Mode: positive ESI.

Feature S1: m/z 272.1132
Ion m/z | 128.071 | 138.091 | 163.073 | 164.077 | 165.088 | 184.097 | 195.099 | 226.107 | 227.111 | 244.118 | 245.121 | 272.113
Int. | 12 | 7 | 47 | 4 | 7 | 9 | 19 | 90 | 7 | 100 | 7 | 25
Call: Tentative composition C12H18NO6+. A better scan would help confirm this. It comes off at 176 s.
Fragment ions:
272.113 = C12H18NO6+ precursor
244.118 = C11H18NO5+ (CO lost)
226.107 = C11H16NO4+ (CH2O2 lost)
184.097 = C9H14NO3+ (C3H4O3 lost)
138.091 = C8H12NO+ (C4H6O5 lost)
128.071 = C6H10NO2+ (C6H8O4 lost)

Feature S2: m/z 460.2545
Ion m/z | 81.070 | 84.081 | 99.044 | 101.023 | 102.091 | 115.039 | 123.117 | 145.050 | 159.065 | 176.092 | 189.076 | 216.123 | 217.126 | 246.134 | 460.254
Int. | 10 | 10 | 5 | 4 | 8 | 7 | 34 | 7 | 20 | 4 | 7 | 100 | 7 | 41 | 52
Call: Ion C22H38NO9+, likely [M+H]+ of C22H37NO9; structure open. It comes off at 177 s.
Fragment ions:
460.254 = C22H38NO9+ precursor
246.134 = C11H20NO5+
216.123 = C10H18NO4+
189.076 = C8H13O5+
176.092 = C7H14NO4+
159.065 = C7H11O4+
145.050 = C6H9O4+
123.117 = C9H15+
115.039 = C5H7O3+
102.091 = C5H12NO+
101.023 = C4H5O3+
99.044 = C5H7O2+
84.081 = C5H10N+
81.070 = C6H9+
Structure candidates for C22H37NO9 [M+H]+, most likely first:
COC(=O)CCC(=O)OC1CC(C)(C)N(CCOC(=O)CCC(=O)OCCO)C(C)(C)C1 (in silico) (20%)
something else (80%)

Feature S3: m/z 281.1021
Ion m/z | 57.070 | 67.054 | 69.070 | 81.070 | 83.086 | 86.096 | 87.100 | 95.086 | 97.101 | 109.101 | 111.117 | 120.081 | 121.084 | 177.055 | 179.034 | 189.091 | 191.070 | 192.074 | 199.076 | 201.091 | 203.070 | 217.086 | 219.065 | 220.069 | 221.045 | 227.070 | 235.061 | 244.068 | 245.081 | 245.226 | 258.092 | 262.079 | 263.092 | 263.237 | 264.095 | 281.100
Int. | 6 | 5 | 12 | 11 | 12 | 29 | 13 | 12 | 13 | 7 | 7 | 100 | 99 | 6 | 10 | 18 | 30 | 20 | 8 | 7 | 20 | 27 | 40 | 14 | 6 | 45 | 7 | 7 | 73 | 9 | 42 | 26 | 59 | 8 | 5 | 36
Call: Mass differences fit H2O to 263.092, 2 H2O to 245.081, 3 H2O to 227.070, CH2O2 + H2O to 217.086. Small ions: 120.081 C8H10N+, 111.117 C8H15+, 109.101 C8H13+, 97.101 C7H13+, 95.086 C7H11+, 86.096 C5H12N+, 83.086 C6H11+, 81.070 C6H9+, 69.070 C5H9+, 67.054 C5H7+, 57.070 C4H9+. Possible markers: 120.081 (phenylalanine immonium), 86.096 (leucine or isoleucine immonium). Formula: undetermined. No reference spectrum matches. It comes off at 177 s.

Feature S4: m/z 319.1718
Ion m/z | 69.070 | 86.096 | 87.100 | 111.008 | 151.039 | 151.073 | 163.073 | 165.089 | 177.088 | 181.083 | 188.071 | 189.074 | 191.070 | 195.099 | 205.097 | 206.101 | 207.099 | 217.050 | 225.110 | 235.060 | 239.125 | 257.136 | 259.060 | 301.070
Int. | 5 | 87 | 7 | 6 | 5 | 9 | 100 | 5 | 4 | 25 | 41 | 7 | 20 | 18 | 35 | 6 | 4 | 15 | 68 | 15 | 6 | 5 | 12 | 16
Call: Tentative composition C11H23N6O5+. This ion alone may not settle the call. It comes off at 178 s.
Fragment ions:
257.136 = C9H17N6O3+ (C2H6O2 lost)
239.125 = C9H15N6O2+ (C2H8O3 lost)
225.110 = C8H13N6O2+ (C3H10O3 lost)
207.099 = C8H11N6O+ (C3H12O4 lost)
165.089 = C6H9N6+ (C5H14O5 lost)
163.073 = C6H7N6+ (C5H16O5 lost)
111.008 = C5H3O3+
86.096 = C5H12N+
69.070 = C5H9+

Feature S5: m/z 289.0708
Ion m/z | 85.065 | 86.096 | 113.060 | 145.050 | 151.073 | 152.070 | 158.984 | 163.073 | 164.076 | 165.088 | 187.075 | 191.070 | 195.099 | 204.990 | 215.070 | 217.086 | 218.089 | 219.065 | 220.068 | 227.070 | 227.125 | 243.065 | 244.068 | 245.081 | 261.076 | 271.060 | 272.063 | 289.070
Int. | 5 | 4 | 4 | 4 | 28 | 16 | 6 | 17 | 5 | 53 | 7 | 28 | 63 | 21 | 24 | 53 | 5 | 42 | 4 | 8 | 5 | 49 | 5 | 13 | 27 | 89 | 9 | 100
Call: Ion C15H13O6+, likely [M+H]+ of C15H12O6; structure open. A better scan would help confirm this. It comes off at 179 s.
Fragment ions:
289.070 = C15H13O6+ precursor
271.060 = C15H11O5+ (H2O lost)
261.076 = C14H13O5+ (CO lost)
245.081 = C14H13O4+ (CO2 lost)
243.065 = C14H11O4+ (CH2O2 lost)
227.070 = C14H11O3+ (CH2O3 lost)
219.065 = C12H11O4+ (C3H2O2 lost)
217.086 = C13H13O3+ (C2O3 lost)
215.070 = C13H11O3+ (C2H2O3 lost)
191.070 = C11H11O3+ (C4H2O3 lost)
187.075 = C12H11O2+ (C3H2O4 lost)
Structure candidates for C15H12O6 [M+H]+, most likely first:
Dehydroaltenusin, COc1cc(O)c2c(c1)C1=CC(=O)C(O)=CC1(C)OC2=O (12%)
COc1cc(O)c2c(c1)C1(C=C(O)C(=O)C=C1C)OC2=O (4%)
Alterlactone, COc1cc(O)c2c(c1)-c1cc(O)c(O)cc1COC2=O (4%)
something else (80%)

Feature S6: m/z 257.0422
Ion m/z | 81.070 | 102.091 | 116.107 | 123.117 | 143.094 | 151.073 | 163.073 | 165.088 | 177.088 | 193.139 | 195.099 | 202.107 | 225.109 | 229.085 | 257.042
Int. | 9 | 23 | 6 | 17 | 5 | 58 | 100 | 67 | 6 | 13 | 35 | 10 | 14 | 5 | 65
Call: Tentative composition C12H10NaO5+. This ion alone may not settle the call. Much of the strong signal is not assigned to this ion. It comes off at 179 s.

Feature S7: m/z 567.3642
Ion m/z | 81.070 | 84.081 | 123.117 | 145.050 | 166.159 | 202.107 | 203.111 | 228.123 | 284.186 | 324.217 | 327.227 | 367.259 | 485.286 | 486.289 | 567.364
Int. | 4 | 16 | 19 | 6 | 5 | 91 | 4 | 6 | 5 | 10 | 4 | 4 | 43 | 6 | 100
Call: Ion C30H51N2O8+, likely [M+H]+ of C30H50N2O8; structure open. It comes off at 179 s.
Fragment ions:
567.364 = C30H51N2O8+ precursor
485.286 = C24H41N2O8+ (C6H10 lost)
367.259 = C20H35N2O4+
327.227 = C17H31N2O4+
324.217 = C18H30NO4+
284.186 = C15H26NO4+
228.123 = C11H18NO4+
202.107 = C9H16NO4+
166.159 = C11H20N+
145.050 = C6H9O4+
123.117 = C9H15+
84.081 = C5H10N+
81.070 = C6H9+

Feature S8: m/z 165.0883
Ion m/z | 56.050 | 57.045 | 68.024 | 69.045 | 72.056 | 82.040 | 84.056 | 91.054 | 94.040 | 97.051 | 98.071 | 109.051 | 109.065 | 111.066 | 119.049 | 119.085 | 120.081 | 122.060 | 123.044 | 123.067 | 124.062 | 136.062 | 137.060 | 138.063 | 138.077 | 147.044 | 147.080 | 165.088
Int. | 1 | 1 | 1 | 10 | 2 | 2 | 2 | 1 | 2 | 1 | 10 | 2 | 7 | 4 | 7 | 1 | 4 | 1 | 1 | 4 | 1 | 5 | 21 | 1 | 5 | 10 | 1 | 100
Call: The ion is C6H9N6+. A better scan would help confirm this. It comes off at 181 s.

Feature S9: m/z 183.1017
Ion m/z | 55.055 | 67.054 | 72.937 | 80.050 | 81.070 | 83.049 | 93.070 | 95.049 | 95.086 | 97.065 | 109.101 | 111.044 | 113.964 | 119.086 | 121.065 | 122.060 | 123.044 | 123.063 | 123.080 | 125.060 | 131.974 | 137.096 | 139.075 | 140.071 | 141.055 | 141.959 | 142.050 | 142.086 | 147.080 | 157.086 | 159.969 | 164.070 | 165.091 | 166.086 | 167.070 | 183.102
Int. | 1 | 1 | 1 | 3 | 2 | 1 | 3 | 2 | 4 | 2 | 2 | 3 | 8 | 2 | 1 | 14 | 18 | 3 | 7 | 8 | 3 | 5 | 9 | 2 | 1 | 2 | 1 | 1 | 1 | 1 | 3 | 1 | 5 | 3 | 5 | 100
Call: Ion C10H15O3+, likely [M+H]+ of C10H14O3; structure open. It comes off at 181 s.
Fragment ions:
183.102 = C10H15O3+ precursor
167.070 = C9H11O3+ (CH4 lost)
165.091 = C10H13O2+ (H2O lost)
157.086 = C8H13O3+ (C2H2 lost)
147.080 = C10H11O+ (2 H2O lost)
141.055 = C7H9O3+ (C3H6 lost)
139.075 = C8H11O2+ (C2H4O lost)
137.096 = C9H13O+ (CH2O2 lost)
125.060 = C7H9O2+ (C3H6O lost)
123.080 = C8H11O+ (C2H4O2 lost)
123.044 = C7H7O2+ (C3H8O lost)
121.065 = C8H9O+ (C2H6O2 lost)
119.086 = C9H11+ (CH2O2 + H2O lost)
111.044 = C6H7O2+ (C4H8O lost)
109.101 = C8H13+ (C2H2O3 lost)
97.065 = C6H9O+ (C4H6O2 lost)
95.086 = C7H11+ (C3H4O3 lost)
95.049 = C6H7O+ (C4H8O2 lost)
93.070 = C7H9+ (C3H6O3 lost)
83.049 = C5H7O+ (C5H8O2 lost)
81.070 = C6H9+ (C4H6O3 lost)
67.054 = C5H7+ (C5H8O3 lost)
55.055 = C4H7+ (C6H8O3 lost)

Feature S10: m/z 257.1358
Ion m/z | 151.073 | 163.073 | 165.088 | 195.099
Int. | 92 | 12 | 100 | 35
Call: Tentative composition C9H17N6O3+. It comes off at 182 s.
Fragment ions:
195.099 = C7H11N6O+ (C2H6O2 lost)
165.088 = C6H9N6+ (C3H8O3 lost)
163.073 = C6H7N6+ (C3H10O3 lost)
Structure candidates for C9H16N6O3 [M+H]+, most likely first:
COCNc1nc(NCC=O)nc(NCOC)n1 (11%)
N-[4,6-bis(methoxymethylamino)-1,3,5-triazin-2-yl]acetamide, COCNc1nc(NCOC)nc(NC(C)=O)n1 (5%)
something else (84%)

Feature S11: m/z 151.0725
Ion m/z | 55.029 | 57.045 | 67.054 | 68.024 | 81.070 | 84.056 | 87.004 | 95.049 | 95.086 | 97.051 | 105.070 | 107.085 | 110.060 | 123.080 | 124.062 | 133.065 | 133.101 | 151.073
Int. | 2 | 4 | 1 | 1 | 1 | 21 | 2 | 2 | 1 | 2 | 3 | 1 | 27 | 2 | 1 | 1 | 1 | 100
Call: Small ions: 110.060 C6H8NO+, 97.051 C3H5N4+, 95.086 C7H11+, 95.049 C6H7O+, 84.056 C3H6N3+, 57.045 C2H5N2+. Formula: undetermined. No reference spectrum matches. It comes off at 182 s.

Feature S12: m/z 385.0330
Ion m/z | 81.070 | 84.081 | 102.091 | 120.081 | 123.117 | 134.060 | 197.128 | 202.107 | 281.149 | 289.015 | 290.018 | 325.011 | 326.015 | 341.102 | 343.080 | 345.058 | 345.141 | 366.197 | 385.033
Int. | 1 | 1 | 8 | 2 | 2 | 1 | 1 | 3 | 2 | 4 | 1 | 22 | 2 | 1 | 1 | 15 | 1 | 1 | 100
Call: Tentative composition C14H16Cl2N2NaO5+. This ion alone may not settle the call. It comes off at 182 s.
Fragment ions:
385.033 = C14H16Cl2N2NaO5+ precursor
325.011 = C12H12Cl2N2NaO3+ (C2H4O2 lost)
289.015 = C11H11Cl2N2O3+ (C3H5NaO2 lost)
202.107 = C9H16NO4+ (C5Cl2NNaO lost)
134.060 = C8H8NO+
123.117 = C9H15+
120.081 = C8H10N+
102.091 = C5H12NO+
84.081 = C5H10N+
81.070 = C6H9+

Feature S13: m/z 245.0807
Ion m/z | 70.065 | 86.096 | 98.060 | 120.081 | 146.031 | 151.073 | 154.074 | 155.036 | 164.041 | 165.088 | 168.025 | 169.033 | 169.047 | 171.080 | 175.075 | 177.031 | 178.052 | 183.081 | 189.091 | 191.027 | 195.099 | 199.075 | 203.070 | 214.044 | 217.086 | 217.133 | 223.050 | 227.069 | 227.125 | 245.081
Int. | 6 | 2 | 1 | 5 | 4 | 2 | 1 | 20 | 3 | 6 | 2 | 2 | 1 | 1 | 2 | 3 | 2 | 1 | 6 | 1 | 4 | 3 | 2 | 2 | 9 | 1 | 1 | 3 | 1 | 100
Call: Mass differences fit H2O to 227.069, CO to 217.086, CH2O2 to 199.075. Small ions: 86.096 C5H12N+, 70.065 C4H8N+. Possible markers: 70.065 (proline immonium). Formula: undetermined. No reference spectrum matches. It comes off at 183 s.

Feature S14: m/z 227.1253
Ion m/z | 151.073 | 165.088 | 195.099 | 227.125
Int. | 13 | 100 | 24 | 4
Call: Tentative composition C10H20NaO4+. This ion alone may not settle the call. It comes off at 183 s.
Fragment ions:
227.125 = C10H20NaO4+ precursor
195.099 = C9H16NaO3+ (CH4O lost)
165.088 = C8H14NaO2+ (C2H6O2 lost)
151.073 = C7H12NaO2+ (C3H8O2 lost)

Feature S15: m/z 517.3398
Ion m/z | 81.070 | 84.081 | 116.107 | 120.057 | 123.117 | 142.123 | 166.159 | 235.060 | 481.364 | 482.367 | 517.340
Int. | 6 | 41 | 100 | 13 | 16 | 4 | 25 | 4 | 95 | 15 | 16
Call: Tentative composition C27H50ClN2O5+. It comes off at 184 s.
Fragment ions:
517.340 = C27H50ClN2O5+ precursor
481.364 = C27H49N2O5+ (HCl lost)
166.159 = C11H20N+
142.123 = C8H16NO+
123.117 = C9H15+
120.057 = C5H11ClN+
116.107 = C6H14NO+
84.081 = C5H10N+
81.070 = C6H9+

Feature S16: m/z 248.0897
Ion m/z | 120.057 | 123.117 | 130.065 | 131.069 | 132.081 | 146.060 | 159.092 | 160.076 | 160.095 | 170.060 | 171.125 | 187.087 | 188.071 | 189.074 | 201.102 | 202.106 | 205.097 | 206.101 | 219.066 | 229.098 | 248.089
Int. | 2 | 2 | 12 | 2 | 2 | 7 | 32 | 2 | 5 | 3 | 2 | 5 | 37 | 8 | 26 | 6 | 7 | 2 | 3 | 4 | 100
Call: Tentative composition C11H15NNaO4+. A better scan would help confirm this. It comes off at 186 s.

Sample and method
Organism or sample type: Alternaria
Mass spectrometer: Q Exactive
Sample: time: 3 weeks; method: C18 reverse phase, positive ESI, Q Exactive; material: fungal culture extract; extract: ethyl acetate
Title: Chemical and Genetic Fungal Diversity
Keywords: LCMS, ALTERNARIA
MassIVE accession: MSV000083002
